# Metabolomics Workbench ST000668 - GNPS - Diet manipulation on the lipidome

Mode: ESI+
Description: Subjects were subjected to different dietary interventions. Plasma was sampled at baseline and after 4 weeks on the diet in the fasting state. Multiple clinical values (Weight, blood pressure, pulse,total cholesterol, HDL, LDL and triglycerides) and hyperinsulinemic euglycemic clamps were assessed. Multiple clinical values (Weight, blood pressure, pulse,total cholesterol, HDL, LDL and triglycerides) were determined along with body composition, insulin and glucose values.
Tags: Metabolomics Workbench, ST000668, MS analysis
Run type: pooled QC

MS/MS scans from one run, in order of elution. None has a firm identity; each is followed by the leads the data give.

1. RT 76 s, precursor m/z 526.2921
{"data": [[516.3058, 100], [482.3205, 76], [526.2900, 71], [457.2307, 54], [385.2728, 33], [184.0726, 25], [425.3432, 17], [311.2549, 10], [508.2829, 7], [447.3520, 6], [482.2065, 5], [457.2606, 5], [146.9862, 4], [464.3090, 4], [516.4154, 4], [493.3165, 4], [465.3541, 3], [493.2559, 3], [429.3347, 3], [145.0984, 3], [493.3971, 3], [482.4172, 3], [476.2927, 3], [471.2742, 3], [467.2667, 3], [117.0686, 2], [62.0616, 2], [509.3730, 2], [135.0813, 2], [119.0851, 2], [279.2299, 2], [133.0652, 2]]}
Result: Tentative composition C27H45NO7P+. This scan alone may not settle the call. Much of the strong signal is not assigned to this ion.

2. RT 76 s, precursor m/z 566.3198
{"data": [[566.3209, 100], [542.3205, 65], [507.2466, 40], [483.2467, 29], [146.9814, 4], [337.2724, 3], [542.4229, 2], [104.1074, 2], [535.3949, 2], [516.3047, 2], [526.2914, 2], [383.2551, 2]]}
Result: The ion is C28H50NNaO7P+. Confidence 0.97.
Assigned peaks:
- 146.9814: C2H5NaO4P+
- 483.2467: C23H41NaO7P+ (C5H9N lost)
- 507.2466: C25H41NaO7P+ (C3H9N lost)
- 566.3209: C28H50NNaO7P+ precursor

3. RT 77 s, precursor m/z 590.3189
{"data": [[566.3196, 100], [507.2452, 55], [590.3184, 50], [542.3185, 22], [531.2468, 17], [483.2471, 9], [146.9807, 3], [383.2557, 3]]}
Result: Tentative composition C30H50NNaO7P+.

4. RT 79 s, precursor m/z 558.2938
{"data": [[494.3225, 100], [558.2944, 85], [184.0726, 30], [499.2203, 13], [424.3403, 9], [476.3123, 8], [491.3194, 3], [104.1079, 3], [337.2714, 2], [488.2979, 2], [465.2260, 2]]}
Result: Tentative composition C26H50KNO7P+. Another ion of the same compound would help confirm this. Confidence 0.75.
Assigned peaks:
- 424.3403: C25H46NO4+ (CH4KO3P lost)
- 499.2203: C23H41KO7P+ (C3H9N lost)
- 558.2944: C26H50KNO7P+ precursor

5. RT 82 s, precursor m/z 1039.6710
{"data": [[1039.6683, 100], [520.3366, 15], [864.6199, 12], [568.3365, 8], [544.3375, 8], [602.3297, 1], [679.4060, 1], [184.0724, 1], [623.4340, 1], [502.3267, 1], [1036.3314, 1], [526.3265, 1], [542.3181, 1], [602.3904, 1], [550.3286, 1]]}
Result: The ion is C52H101N2O14P2+. Another ion of the same compound would help confirm this.

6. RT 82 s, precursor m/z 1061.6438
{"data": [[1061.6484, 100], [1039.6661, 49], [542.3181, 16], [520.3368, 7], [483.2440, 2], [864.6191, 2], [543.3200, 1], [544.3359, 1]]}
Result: Tentative composition C52H100N2NaO14P2+. This scan alone may not settle the call.

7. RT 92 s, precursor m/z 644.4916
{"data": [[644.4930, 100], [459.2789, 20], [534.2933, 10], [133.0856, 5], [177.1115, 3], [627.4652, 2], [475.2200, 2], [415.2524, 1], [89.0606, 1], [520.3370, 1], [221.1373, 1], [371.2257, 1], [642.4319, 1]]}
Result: [M+NH4]+ of C32H66O11; a weak lead is CCCCCCCCCCCCOCCOCCOCCOCCOCCOCCOCCOCCOCCOCCO or something close to it. Confidence 0.50.
Structure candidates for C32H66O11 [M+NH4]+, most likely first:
- CCCCCCCCCCCCOCCOCCOCCOCCOCCOCCOCCOCCOCCOCCO, p=0.35
- CCCCCCCCCCC(C)OCCOCCOCCOCCOCCOCCOCCOCCOCCOCCO (in silico), p=0.03
- something else, p=0.62
Assigned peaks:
- 89.0606: C4H9O2+
- 133.0856: C6H13O3+
- 177.1115: C8H17O4+
- 221.1373: C10H21O5+
- 415.2524: C18H39O10+
- 459.2789: C20H43O11+ (C12H27N lost)
- 627.4652: C32H67O11+ (NH3 lost)
- 644.4930: C32H70NO11+ precursor

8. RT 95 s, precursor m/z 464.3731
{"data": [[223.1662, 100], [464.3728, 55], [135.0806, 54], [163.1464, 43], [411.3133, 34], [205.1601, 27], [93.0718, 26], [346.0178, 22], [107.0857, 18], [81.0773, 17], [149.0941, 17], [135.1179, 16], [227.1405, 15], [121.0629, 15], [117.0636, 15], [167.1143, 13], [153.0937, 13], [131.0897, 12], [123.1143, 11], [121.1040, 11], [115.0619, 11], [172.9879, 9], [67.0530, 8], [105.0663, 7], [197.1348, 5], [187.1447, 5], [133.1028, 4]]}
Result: Tentative composition C28H50NO4+. Much of the strong signal is not assigned to this ion.

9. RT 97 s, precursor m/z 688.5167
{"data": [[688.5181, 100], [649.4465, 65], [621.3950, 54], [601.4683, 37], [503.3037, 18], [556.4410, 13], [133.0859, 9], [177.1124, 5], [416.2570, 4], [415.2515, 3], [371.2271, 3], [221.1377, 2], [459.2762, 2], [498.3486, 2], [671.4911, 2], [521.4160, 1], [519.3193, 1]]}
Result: Tentative composition C34H74NO12+. This scan alone may not settle the call.

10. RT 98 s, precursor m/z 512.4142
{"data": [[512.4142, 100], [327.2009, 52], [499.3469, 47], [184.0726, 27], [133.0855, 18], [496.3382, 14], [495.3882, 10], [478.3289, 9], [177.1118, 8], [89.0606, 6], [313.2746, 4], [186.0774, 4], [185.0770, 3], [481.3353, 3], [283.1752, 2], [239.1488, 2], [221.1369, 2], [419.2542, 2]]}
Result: Mass differences fit NH3 to 495.3882. Fragments with one fitting formula: 89.0606 C4H9O2+.

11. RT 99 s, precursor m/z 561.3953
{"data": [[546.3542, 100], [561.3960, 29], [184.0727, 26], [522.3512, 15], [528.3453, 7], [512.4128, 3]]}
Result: Tentative composition C28H58NaO9+. This scan alone may not settle the call. Much of the strong signal is not assigned to this ion.

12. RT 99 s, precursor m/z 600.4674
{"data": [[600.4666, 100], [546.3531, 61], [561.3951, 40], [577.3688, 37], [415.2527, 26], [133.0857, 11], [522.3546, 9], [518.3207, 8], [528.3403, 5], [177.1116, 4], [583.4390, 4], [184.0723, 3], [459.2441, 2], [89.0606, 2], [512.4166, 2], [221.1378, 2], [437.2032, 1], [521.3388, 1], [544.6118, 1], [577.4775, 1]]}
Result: Tentative composition C30H66NO10+. Much of the strong signal is not assigned to this ion.

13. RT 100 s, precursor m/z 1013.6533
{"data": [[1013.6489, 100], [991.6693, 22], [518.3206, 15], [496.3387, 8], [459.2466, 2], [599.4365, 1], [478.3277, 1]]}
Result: Tentative composition C48H100N2NaO14P2+. This scan alone may not settle the call. Confidence 0.74.

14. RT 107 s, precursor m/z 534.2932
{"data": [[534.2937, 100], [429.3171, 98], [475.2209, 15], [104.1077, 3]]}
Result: Tentative composition C24H50KNO7P+. Another ion of the same compound would help confirm this.

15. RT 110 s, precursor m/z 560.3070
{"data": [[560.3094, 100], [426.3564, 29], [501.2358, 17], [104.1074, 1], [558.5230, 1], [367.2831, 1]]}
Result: A weak lead: LPC 18:1, C26H52NO7P, [M+K]+. Another ion of the same compound would help confirm this. Confidence 0.59.
Assigned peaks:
- 104.1074: C5H14NO+
- 426.3564: C25H48NO4+ (CH4KO3P lost)
- 501.2358: C23H43KO7P+ (C3H9N lost)
- 560.3094: C26H52KNO7P+ precursor

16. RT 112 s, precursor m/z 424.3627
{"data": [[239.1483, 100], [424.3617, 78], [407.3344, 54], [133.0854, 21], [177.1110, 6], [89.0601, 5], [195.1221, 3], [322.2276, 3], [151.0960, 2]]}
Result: [M+NH4]+ of C22H46O6; probably Laureth-5, CCCCCCCCCCCCOCCOCCOCCOCCOCCO or a near isomer. Confidence 0.78.
Structure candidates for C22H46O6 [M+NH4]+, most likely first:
- Laureth-5, CCCCCCCCCCCCOCCOCCOCCOCCOCCO, p=0.78
- CCCCCCCCCCC(C)OCCOCCOCCOCCOCCO, p=0.04
- something else, p=0.18
Assigned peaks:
- 239.1483: C10H23O6+ (C12H27N lost)
- 407.3344: C22H47O6+ (NH3 lost)
- 424.3617: C22H50NO6+ precursor
